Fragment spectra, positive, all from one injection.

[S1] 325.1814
# Major, 33-100%
71.0858 [C5H11+]	81.0700 [C6H9+]	99.0804 [C6H11O+]	181.0682 [C10H13OS+]	209.0996 [C12H17OS+]
# Moderate, 8-33%
57.0704 [C4H9+]	67.0546 [C5H7+]	69.0702 [C5H9+]	74.0967	79.0544 [C6H7+]	83.0857 [C6H11+]	93.0699 [C7H9+]	95.0855 [C7H11+]	97.0107 [C5H5S+]	97.1012 [C7H13+]	107.0855 [C8H11+]	109.1012 [C8H13+]	121.1013	123.1169 [C9H15+]	125.0961 [C8H13O+]	135.0805 [C9H11O+]	135.1169 [C10H15+]	139.0211 [C7H7OS+]	195.0840 [C11H15OS+]	307.1707	307.2261	307.2629	325.1833 [precursor]
Annotation: Likely formula C18H28O3S ([M+H]+, ion C18H29O3S+). Retention 4.6 min.

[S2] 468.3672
# Major, 33-100%
468.3687 [precursor]
# Moderate, 8-33%
67.0545 [C5H7+]	109.1012 [C8H13+]	450.3582 [C27H48NO4+ loss of H2O]
# Minor, 0-8%
55.0547 [C4H7+]	69.0701 [C5H9+]	71.0858 [C5H11+]	79.0544 [C6H7+]	81.0700 [C6H9+]	83.0856 [C6H11+]	89.0597	93.0699 [C7H9+]	95.0855 [C7H11+]	97.1012 [C7H13+]	107.0855 [C8H11+]	121.1012	125.0961 [C8H13O+]	133.0859	135.1168 [C10H15+]	137.0961 [C9H13O+]	154.1226 [C9H16NO+]	172.1332 [C9H18NO2+]	277.2155 [C18H29O2+]	278.2469 [C18H32NO+]	283.1746	296.2578 [C18H34NO2+]	306.2421 [C19H32NO2+]	432.3479 [C27H46NO3+ loss of 2 H2O]
Annotation: Best ion formula, uncertain: C27H50NO5+. A better scan would help confirm this. Retention 4.8 min.

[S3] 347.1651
# Major, 33-100%
69.0702 [C5H9+]	95.0855 [C7H11+]	111.1168 [C8H15+]	141.0910 [C8H13O2+]	141.1273 [C9H17O+]	143.1430 [C9H19O+]	159.1016 [C8H15O3+]	173.1174 [C9H17O3+]	279.2314	347.1673 [precursor]
# Moderate, 8-33%
57.0703 [C4H9+]	67.0545 [C5H7+]	71.0858 [C5H11+]	81.0700 [C6H9+]	83.0856 [C6H11+]	93.0699 [C7H9+]	97.1012 [C7H13+]	107.0855 [C8H11+]	109.1011 [C8H13+]	121.1011	123.0804 [C8H11O+]	123.1167 [C9H15+]	125.0961 [C8H13O+]	135.1168 [C10H15+]	189.1121	203.1275	280.2348	297.2419
Annotation: Likely formula C18H28O3S ([M+Na]+, ion C18H28NaO3S+). This ion alone may not settle the call. Retention 4.6 min.

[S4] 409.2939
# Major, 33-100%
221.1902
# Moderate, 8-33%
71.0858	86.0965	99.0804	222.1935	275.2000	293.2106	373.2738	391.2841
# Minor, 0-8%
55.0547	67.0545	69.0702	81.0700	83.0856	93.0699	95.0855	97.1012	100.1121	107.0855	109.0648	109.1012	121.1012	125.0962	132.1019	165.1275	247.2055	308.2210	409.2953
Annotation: Losses from the precursor: H2O to 391.2841, 2 H2O to 373.2738. Fragments with one fitting formula: 100.1121 C6H14N+, 95.0855 C7H11+, 86.0965 C5H12N+, 81.0700 C6H9+, 71.0858 C5H11+, 67.0545 C5H7+. No confident formula. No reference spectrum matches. Retention 4.8 min.

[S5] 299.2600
# Major, 33-100%
55.0547 [C4H7+]	57.0703 [C4H9+]	67.0545 [C5H7+]	69.0702 [C5H9+]	72.0810	81.0700 [C6H9+]	83.0856 [C6H11+]	95.0855 [C7H11+]	97.1012 [C7H13+]	109.1012 [C8H13+]	111.1168 [C8H15+]	118.0862	245.2262 [C18H29+ loss of 3 H2O]
# Moderate, 8-33%
71.0858 [C5H11+]	93.0699 [C7H9+]	107.0855 [C8H11+]	119.0855 [C9H11+]	121.1012	123.1168 [C9H15+]	133.1012 [C10H13+]	135.1168 [C10H15+]	147.1168 [C11H15+]	149.1327 [C11H17+]	161.1326 [C12H17+]	163.1485 [C12H19+]	175.1483	263.2367 [C18H31O+ loss of 2 H2O]	280.2287
Annotation: Likely formula C18H34O3 ([M+H]+, ion C18H35O3+). Retention 4.5 min.
Possible structures for C18H34O3 [M+H]+ (probability): FA 18:1+1O, CCCCCCCCC1OC1CCCCCCCC(=O)O, p=0.30; 10-Oxooctadecanoic acid, CCCCCCCCC(=O)CCCCCCCCC(=O)O, p=0.05; 12-Oxooctadecanoic acid, CCCCCCC(=O)CCCCCCCCCCC(=O)O, p=0.04; something else, p=0.61

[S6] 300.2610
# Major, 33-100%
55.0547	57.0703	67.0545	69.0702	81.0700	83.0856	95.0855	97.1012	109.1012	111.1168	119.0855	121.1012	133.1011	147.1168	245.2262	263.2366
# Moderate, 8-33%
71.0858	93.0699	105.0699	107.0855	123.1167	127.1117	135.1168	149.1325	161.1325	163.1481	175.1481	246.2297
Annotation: Likely formula C18H34O3 ([M+H]+, ion C18H35O3+). Likely class: Fatty Acyls. What was isolated is the M+1 isotope of that ion. Retention 4.9 min.

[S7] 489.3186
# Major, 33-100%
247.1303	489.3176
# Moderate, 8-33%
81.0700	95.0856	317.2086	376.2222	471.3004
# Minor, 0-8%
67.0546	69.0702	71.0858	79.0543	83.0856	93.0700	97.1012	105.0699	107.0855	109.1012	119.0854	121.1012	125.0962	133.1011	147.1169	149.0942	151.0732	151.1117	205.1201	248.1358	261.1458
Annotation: Fragments with one fitting formula: 147.1169 C11H15+, 133.1011 C10H13+, 119.0854 C9H11+, 109.1012 C8H13+, 107.0855 C8H11+, 105.0699 C8H9+, 97.1012 C7H13+, 95.0856 C7H11+, 93.0700 C7H9+, 83.0856 C6H11+, 81.0700 C6H9+, 79.0543 C6H7+, 71.0858 C5H11+, 69.0702 C5H9+, 67.0546 C5H7+. Formula candidates: C27H46NaO6+ 0.16. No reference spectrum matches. Retention 4.6 min.

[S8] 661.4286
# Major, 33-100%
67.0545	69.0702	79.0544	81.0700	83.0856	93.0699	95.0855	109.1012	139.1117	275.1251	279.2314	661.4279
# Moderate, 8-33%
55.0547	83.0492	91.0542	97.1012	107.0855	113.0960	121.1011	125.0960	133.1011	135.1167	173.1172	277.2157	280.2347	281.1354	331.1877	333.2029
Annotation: Fragments with one fitting formula: 135.1167 C10H15+, 133.1011 C10H13+, 109.1012 C8H13+, 107.0855 C8H11+, 97.1012 C7H13+, 95.0855 C7H11+, 93.0699 C7H9+, 91.0542 C7H7+, 83.0856 C6H11+, 83.0492 C5H7O+, 81.0700 C6H9+, 79.0544 C6H7+, 69.0702 C5H9+, 67.0545 C5H7+, 55.0547 C4H7+. Possible markers: 91.0542 (benzyl or tropylium). No confident formula. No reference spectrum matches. Retention 4.6 min.

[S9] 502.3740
# Major, 33-100%
67.0546 [C5H7+]	71.0858 [C5H11+]	81.0700 [C6H9+]	89.0597	93.0699 [C7H9+]	95.0855 [C7H11+]	109.1012 [C8H13+]	121.0648 [C8H9O+]	121.1012	133.0860	165.0912 [C10H13O2+]	183.1379 [C11H19O2+]	279.2316 [C18H31O2+]	297.2419 [C18H33O3+]
# Moderate, 8-33%
55.0547 [C4H7+]	57.0703 [C4H9+]	69.0701 [C5H9+]	83.0857 [C6H11+]	85.1013 [C6H13+]	97.1013 [C7H13+]	107.0855 [C8H11+]	135.1168 [C10H15+]	139.1120 [C9H15O+]	233.2264 [C17H29+]	261.2209 [C18H29O+]	291.2314	295.2267 [C18H31O3+]	359.2066 [C18H31O7+]
Annotation: Tentatively CCCCCCCCCc1ccc(OCCOCCOCCOCCOCCOCCO)cc1 or a related isomer (C27H48O7, [M+NH4]+). A better scan would help confirm this. Retention 4.8 min.
Possible structures for C27H48O7 [M+NH4]+ (probability): CCCCCCCCCc1ccc(OCCOCCOCCOCCOCCOCCO)cc1, p=0.15; CCCCCCC(C)(C)c1ccc(OCCOCCOCCOCCOCCOCCO)cc1, p=0.05; CCCCCCCCCc1ccccc1OCCOCCOCCOCCOCCOCCO, p=0.03; something else, p=0.77

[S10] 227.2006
# Major, 33-100%
69.0702 [C5H9+]	83.0857 [C6H11+]	110.0601	135.1169	191.1795 [C14H23+ loss of 2 H2O]	208.1333	209.1366
# Moderate, 8-33%
55.0547 [C4H7+]	57.0704 [C4H9+]	67.0546 [C5H7+]	71.0858 [C5H11+]	81.0701 [C6H9+]	84.0445	93.0699 [C7H9+]	95.0856 [C7H11+]	97.0649 [C6H9O+]	97.1012 [C7H13+]	107.0855 [C8H11+]	109.1012 [C8H13+]	111.0635	111.0804 [C7H11O+]	111.1169 [C8H15+]	121.1012	139.1118 [C9H15O+ loss of C5H12O]	149.1326 [C11H17+ loss of C3H10O2]	180.1384	190.1227	209.1900 [C14H25O+ loss of H2O]
Annotation: The ion is C14H27O2+. Retention 4.8 min.

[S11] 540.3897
# Major, 33-100%
208.1333 [C12H18NO2+]	226.1438 [C12H20NO3+]	308.2215 [C18H30NO3+]	336.2531 [C20H34NO3+]
# Moderate, 8-33%
67.0546 [C5H7+]	69.0702 [C5H9+]	81.0700 [C6H9+]	95.0855 [C7H11+]	109.1012 [C8H13+]	110.0601 [C6H8NO+]	290.2112 [C18H28NO2+]	340.2485 [C19H34NO4+]
# Minor, 0-8%
55.0547 [C4H7+]	79.0544 [C6H7+]	83.0856 [C6H11+]	91.0542 [C7H7+]	93.0699 [C7H9+]	97.1012 [C7H13+]	107.0856 [C8H11+]	119.0856 [C9H11+]	121.1013	125.0962 [C8H13O+]	133.1011 [C10H13+]	166.1226 [C10H16NO+]	190.1227 [C12H16NO+]	309.2265	318.2428 [C20H32NO2+]	368.2787 [C21H38NO4+]
Annotation: Best ion formula, uncertain: C30H54NO7+. Retention 4.8 min.

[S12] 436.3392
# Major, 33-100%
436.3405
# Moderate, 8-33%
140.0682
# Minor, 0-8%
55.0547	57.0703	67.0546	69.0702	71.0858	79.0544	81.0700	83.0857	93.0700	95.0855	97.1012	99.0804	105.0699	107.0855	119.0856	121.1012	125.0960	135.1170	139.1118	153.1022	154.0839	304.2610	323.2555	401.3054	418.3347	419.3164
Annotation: Fragments with one fitting formula: 135.1170 C10H15+, 119.0856 C9H11+, 107.0855 C8H11+, 105.0699 C8H9+, 97.1012 C7H13+, 95.0855 C7H11+, 93.0700 C7H9+, 83.0857 C6H11+, 81.0700 C6H9+, 79.0544 C6H7+, 71.0858 C5H11+, 69.0702 C5H9+, 67.0546 C5H7+, 57.0703 C4H9+, 55.0547 C4H7+. No confident formula. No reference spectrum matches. Retention 4.8 min.

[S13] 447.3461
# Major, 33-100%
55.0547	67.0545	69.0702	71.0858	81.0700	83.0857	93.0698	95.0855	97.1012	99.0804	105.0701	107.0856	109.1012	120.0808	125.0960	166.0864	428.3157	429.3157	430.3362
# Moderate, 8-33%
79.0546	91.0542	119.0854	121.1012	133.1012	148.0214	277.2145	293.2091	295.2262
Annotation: Fragments with one fitting formula: 133.1012 C10H13+, 120.0808 C8H10N+, 119.0854 C9H11+, 109.1012 C8H13+, 107.0856 C8H11+, 105.0701 C8H9+, 97.1012 C7H13+, 95.0855 C7H11+, 93.0698 C7H9+, 91.0542 C7H7+, 83.0857 C6H11+, 81.0700 C6H9+, 79.0546 C6H7+, 71.0858 C5H11+, 69.0702 C5H9+, 67.0545 C5H7+, 55.0547 C4H7+. Possible markers: 120.0808 (phenylalanine immonium), 91.0542 (benzyl or tropylium). No confident formula. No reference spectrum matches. Retention 4.7 min.

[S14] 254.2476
# Major, 33-100%
57.0704 [C4H9+]	69.0702 [C5H9+]	81.0700 [C6H9+]	83.0856 [C6H11+]	97.1012 [C7H13+]	135.1168 [C10H15+]	219.2109 [C16H27+ loss of H2O + NH3]	237.2213 [C16H29O+ loss of NH3]	254.2477 [precursor]
# Moderate, 8-33%
55.0547 [C4H7+]	67.0546 [C5H7+]	71.0858 [C5H11+]	86.0602 [C4H8NO+]	93.0699 [C7H9+]	95.0855 [C7H11+]	97.0648 [C6H9O+]	100.0757 [C5H10NO+]	107.0855 [C8H11+]	109.1012 [C8H13+]	111.0805 [C7H11O+]	111.1169 [C8H15+]	114.0914 [C6H12NO+]	121.1012	123.1168 [C9H15+]	125.0961 [C8H13O+]	128.1070 [C7H14NO+]	149.1327	163.1482
Annotation: Likely formula C16H31NO ([M+H]+, ion C16H32NO+). Likely class: Fatty Acyls. Retention 4.9 min.

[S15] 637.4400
# Major, 33-100%
341.2065 [C17H29N2O5+]
# Moderate, 8-33%
67.0546 [C5H7+]	71.0858 [C5H11+]	81.0700 [C6H9+]	95.0855 [C7H11+]	97.1012 [C7H13+]	125.0961 [C8H13O+]	275.2001 [C18H27O2+]	293.2103 [C18H29O3+]	342.2096
# Minor, 0-8%
55.0547 [C4H7+]	69.0702 [C5H9+]	79.0544 [C6H7+]	83.0856 [C6H11+]	91.0542 [C7H7+]	93.0699 [C7H9+]	99.0804 [C6H11O+]	105.0700 [C8H9+]	107.0855 [C8H11+]	109.1012 [C8H13+]	119.0856 [C9H11+]	133.1012 [C10H13+]	151.1118 [C10H15O+]	189.1122 [C9H17O4+]	223.1328 [C13H19O3+]	277.2155 [C18H29O2+]	291.1949 [C18H27O3+]	322.2371 [C19H32NO3+]
Annotation: Best ion formula, uncertain: C35H61N2O8+. A better scan would help confirm this. Retention 4.8 min.

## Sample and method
Source given for the study: environmental samples
Acquired on: Q Exactive
Preparation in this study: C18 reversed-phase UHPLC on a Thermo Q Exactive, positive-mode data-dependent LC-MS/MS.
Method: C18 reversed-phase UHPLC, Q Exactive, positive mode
Dataset: EMP 500 Metabolomics
